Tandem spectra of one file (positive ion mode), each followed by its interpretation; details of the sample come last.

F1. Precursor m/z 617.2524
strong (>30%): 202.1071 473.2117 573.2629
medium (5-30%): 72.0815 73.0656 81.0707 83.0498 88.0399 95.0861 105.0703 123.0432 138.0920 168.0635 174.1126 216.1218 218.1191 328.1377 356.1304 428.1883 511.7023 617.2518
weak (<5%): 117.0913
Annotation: Neutral losses: CO2 to 573.2629. By mass alone: 174.1126 C8H16NO3+, 138.0920 C8H12NO+, 105.0703 C8H9+, 95.0861 C7H11+, 88.0399 C3H6NO2+, 83.0498 C5H7O+, 72.0815 C4H10N+. Retention 865 s.

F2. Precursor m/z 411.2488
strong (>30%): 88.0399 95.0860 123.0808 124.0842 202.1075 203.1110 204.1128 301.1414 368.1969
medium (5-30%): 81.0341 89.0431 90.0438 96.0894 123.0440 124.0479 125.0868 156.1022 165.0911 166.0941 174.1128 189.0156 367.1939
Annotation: By mass alone: 174.1128 C8H16NO3+, 156.1022 C8H14NO2+, 123.0808 C8H11O+, 123.0440 C7H7O2+, 95.0860 C7H11+, 88.0399 C3H6NO2+, 81.0341 C5H5O+. Retention 889 s.

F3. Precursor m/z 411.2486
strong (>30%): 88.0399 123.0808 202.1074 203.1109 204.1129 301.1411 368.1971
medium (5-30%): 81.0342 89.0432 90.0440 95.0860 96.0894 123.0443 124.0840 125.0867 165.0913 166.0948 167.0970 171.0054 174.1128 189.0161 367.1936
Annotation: By mass alone: 174.1128 C8H16NO3+, 123.0808 C8H11O+, 123.0443 C7H7O2+, 95.0860 C7H11+, 88.0399 C3H6NO2+, 81.0342 C5H5O+. Retention 887 s.

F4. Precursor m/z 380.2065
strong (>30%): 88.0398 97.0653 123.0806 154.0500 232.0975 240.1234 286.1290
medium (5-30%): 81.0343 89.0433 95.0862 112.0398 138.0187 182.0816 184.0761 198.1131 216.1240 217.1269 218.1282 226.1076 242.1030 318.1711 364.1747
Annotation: Likely formula C20H29NO6 ([M+H]+, ion C20H30NO6+). (p = 0.90). Retention 893 s.
Peak assignments: 81.0343 C5H5O+; 88.0398 C3H6NO2+; 95.0862 C7H11+; 97.0653 C6H9O+; 112.0398 C5H6NO2+; 123.0806 C8H11O+; 138.0187 C6H4NO3+; 154.0500 C7H8NO3+; 182.0816 C9H12NO3+; 184.0761 C12H10NO+; 198.1131 C10H16NO3+; 216.1240 C10H18NO4+; 226.1076 C11H16NO4+; 232.0975 C13H14NO3+; 240.1234 C12H18NO4+; 242.1030 C11H16NO5+; 286.1290 C13H20NO6+ (C7H10 lost); 318.1711 C18H24NO4+ (C2H6O2 lost)

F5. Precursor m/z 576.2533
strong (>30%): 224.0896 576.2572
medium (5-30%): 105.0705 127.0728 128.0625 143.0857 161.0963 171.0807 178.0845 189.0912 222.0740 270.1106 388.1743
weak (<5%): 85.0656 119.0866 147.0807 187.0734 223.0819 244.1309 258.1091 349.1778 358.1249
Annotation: By mass alone: 143.0857 C11H11+, 105.0705 C8H9+, 85.0656 C5H9O+. Retention 895 s.

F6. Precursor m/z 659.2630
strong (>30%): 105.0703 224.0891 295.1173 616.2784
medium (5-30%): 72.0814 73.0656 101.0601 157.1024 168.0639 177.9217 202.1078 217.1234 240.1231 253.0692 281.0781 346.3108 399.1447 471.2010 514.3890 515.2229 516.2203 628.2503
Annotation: By mass alone: 105.0703 C8H9+, 101.0601 C5H9O2+, 72.0814 C4H10N+. Retention 885 s.

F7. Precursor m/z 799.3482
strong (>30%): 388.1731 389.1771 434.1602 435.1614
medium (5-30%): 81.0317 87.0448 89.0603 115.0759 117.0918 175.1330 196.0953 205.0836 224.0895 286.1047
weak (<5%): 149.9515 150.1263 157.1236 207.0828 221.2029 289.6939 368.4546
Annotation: By mass alone: 117.0918 C6H13O2+, 115.0759 C6H11O2+, 89.0603 C4H9O2+, 87.0448 C4H7O2+. Retention 854 s.

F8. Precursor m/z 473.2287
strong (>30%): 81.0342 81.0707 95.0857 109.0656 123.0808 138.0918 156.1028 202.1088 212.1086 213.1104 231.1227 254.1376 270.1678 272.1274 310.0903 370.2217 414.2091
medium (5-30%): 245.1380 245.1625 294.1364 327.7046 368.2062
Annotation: Tentative composition C25H33N2O7+. (p = 0.58). Retention 869 s.
Peak assignments: 81.0342 C5H5O+; 81.0707 C6H9+; 95.0857 C7H11+; 109.0656 C7H9O+; 123.0808 C8H11O+; 138.0918 C8H12NO+; 156.1028 C8H14NO2+; 202.1088 C9H16NO4+; 231.1227 C11H19O5+; 245.1380 C12H21O5+; 294.1364 C18H18N2O2+•

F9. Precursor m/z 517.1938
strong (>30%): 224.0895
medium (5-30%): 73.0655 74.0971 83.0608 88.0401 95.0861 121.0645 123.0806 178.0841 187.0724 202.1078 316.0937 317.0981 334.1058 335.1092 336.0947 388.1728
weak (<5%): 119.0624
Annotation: Tentative composition C27H30N2NaO7+. This ion alone may not settle the call. (p = 0.75). Retention 879 s.
Peak assignments: 73.0655 C4H9O+; 74.0971 C4H12N+; 83.0608 C4H7N2+; 88.0401 C3H6NO2+; 95.0861 C7H11+; 121.0645 C8H9O+; 123.0806 C8H11O+; 178.0841 C8H13NNaO2+; 202.1078 C9H16NO4+; 224.0895 C9H15NNaO4+; 334.1058 C18H17NNaO4+

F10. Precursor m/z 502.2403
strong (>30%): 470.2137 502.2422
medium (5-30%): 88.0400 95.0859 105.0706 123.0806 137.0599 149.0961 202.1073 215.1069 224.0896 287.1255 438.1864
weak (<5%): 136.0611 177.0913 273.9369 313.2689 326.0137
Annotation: By mass alone: 149.0961 C10H13O+, 123.0806 C8H11O+, 105.0706 C8H9+, 95.0859 C7H11+, 88.0400 C3H6NO2+. Retention 876 s.

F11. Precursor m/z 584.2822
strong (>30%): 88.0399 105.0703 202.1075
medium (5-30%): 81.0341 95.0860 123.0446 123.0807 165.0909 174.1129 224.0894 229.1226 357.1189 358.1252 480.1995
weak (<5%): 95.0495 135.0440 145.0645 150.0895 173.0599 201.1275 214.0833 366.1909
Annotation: By mass alone: 174.1129 C8H16NO3+, 123.0807 C8H11O+, 123.0446 C7H7O2+, 105.0703 C8H9+, 95.0860 C7H11+, 88.0399 C3H6NO2+, 81.0341 C5H5O+. Ranked ion formulas (unconfirmed): C27H42N3O11+ 0.13. Retention 885 s.

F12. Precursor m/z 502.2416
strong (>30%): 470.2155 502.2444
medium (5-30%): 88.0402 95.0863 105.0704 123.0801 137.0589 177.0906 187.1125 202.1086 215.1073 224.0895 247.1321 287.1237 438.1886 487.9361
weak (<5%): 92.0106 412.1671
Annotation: Neutral losses: CH4O to 470.2155. By mass alone: 105.0704 C8H9+, 95.0863 C7H11+. Retention 877 s.

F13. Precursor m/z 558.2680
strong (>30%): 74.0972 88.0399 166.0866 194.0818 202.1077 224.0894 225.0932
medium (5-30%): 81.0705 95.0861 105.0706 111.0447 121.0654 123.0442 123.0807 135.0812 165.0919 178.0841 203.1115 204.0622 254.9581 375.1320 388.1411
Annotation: By mass alone: 165.0919 C10H13O2+, 135.0812 C9H11O+, 123.0807 C8H11O+, 123.0442 C7H7O2+, 121.0654 C8H9O+, 111.0447 C6H7O2+, 105.0706 C8H9+, 95.0861 C7H11+, 88.0399 C3H6NO2+, 81.0705 C6H9+, 74.0972 C4H12N+. Retention 872 s.

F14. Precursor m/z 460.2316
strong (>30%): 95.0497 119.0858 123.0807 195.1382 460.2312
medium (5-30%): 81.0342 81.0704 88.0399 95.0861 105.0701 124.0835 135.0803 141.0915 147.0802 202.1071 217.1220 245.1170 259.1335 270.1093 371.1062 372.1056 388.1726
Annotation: By mass alone: 141.0915 C8H13O2+, 135.0803 C9H11O+, 123.0807 C8H11O+, 119.0858 C9H11+, 105.0701 C8H9+, 95.0861 C7H11+, 95.0497 C6H7O+, 88.0399 C3H6NO2+, 81.0704 C6H9+, 81.0342 C5H5O+. Retention 861 s.

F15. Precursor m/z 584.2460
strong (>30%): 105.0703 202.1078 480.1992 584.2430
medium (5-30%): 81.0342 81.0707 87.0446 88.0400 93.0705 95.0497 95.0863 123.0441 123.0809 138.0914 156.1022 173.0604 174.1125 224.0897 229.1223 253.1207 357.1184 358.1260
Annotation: By mass alone: 174.1125 C8H16NO3+, 156.1022 C8H14NO2+, 138.0914 C8H12NO+, 123.0809 C8H11O+, 123.0441 C7H7O2+, 105.0703 C8H9+, 95.0863 C7H11+, 95.0497 C6H7O+, 93.0705 C7H9+, 88.0400 C3H6NO2+, 87.0446 C4H7O2+, 81.0342 C5H5O+. Ranked ion formulas (unconfirmed): C29H39NNaO10+ 0.11. Retention 872 s.

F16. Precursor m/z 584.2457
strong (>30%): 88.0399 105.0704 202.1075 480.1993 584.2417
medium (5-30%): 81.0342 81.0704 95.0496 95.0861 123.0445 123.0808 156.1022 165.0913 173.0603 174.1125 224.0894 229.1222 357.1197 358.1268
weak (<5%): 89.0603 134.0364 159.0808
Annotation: By mass alone: 174.1125 C8H16NO3+, 156.1022 C8H14NO2+, 123.0808 C8H11O+, 123.0445 C7H7O2+, 105.0704 C8H9+, 95.0861 C7H11+, 95.0496 C6H7O+, 88.0399 C3H6NO2+, 81.0704 C6H9+. Ranked ion formulas (unconfirmed): C24H43NO13P+ 0.12. Retention 878 s.

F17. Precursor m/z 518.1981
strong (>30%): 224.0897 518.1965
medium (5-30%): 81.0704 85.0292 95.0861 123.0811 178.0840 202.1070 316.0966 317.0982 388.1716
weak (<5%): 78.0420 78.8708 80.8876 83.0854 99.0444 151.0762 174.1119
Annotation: By mass alone: 123.0811 C8H11O+, 95.0861 C7H11+, 81.0704 C6H9+. Retention 877 s.

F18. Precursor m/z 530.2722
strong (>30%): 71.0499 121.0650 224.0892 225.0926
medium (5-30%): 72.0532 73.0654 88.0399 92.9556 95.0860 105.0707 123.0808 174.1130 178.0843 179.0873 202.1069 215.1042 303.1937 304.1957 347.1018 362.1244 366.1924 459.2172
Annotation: Tentative composition C27H41NNaO8+. This ion alone may not settle the call. (p = 0.75). Retention 881 s.
Peak assignments: 71.0499 C4H7O+; 73.0654 C4H9O+; 88.0399 C3H6NO2+; 95.0860 C7H11+; 105.0707 C8H9+; 121.0650 C8H9O+; 123.0808 C8H11O+; 174.1130 C8H16NO3+; 178.0843 C8H13NNaO2+; 202.1069 C9H16NO4+; 215.1042 C12H16NaO2+; 224.0892 C9H15NNaO4+; 303.1937 C17H28NaO3+; 362.1244 C18H20NO7+; 366.1924 C19H28NO6+

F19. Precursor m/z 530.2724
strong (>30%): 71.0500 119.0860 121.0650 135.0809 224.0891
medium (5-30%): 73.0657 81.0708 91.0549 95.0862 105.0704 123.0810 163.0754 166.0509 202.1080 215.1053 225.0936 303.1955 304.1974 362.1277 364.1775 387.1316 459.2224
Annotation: Tentative composition C27H41NNaO8+. This ion alone may not settle the call. (p = 0.69). Retention 857 s.
Peak assignments: 71.0500 C4H7O+; 73.0657 C4H9O+; 81.0708 C6H9+; 91.0549 C7H7+; 95.0862 C7H11+; 105.0704 C8H9+; 119.0860 C9H11+; 121.0650 C8H9O+; 123.0810 C8H11O+; 135.0809 C9H11O+; 163.0754 C10H11O2+; 166.0509 C8H8NO3+; 202.1080 C9H16NO4+; 215.1053 C12H16NaO2+; 224.0891 C9H15NNaO4+; 303.1955 C19H27O3+; 364.1775 C19H26NO6+; 459.2224 C23H34NNaO7+•

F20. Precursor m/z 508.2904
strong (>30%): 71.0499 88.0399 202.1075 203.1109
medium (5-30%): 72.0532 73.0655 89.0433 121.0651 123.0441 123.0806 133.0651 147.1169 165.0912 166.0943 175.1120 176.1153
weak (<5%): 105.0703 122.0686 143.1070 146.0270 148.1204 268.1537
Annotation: Tentative composition C27H42NO8+. (p = 0.77). Retention 886 s.
Peak assignments: 71.0499 C4H7O+; 73.0655 C4H9O+; 88.0399 C3H6NO2+; 105.0703 C8H9+; 121.0651 C8H9O+; 123.0441 C7H7O2+; 123.0806 C8H11O+; 133.0651 C9H9O+; 143.1070 C8H15O2+; 147.1169 C11H15+; 165.0912 C10H13O2+; 175.1120 C12H15O+; 202.1075 C9H16NO4+

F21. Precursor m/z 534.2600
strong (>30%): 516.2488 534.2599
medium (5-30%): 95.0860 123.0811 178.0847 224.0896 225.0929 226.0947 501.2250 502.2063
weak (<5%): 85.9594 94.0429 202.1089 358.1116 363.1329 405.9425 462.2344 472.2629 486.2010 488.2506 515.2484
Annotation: Tentative composition C30H36N3O6+. (p = 0.51). Retention 895 s.
Peak assignments: 95.0860 C7H11+; 123.0811 C8H11O+; 226.0947 C10H14N2O4+•; 516.2488 C30H34N3O5+ (H2O lost); 534.2599 C30H36N3O6+ (precursor)

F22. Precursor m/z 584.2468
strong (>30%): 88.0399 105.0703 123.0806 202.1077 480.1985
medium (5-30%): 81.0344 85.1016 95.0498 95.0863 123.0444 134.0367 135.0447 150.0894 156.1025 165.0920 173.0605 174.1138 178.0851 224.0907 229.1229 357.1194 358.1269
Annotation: By mass alone: 156.1025 C8H14NO2+, 123.0806 C8H11O+, 123.0444 C7H7O2+, 105.0703 C8H9+, 95.0498 C6H7O+, 88.0399 C3H6NO2+, 85.1016 C6H13+. Retention 876 s.

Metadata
Source given for the study: Streptomyces
Mass spectrometer: Q Exactive
Extract: methanol
Genotype: wild type
Dataset: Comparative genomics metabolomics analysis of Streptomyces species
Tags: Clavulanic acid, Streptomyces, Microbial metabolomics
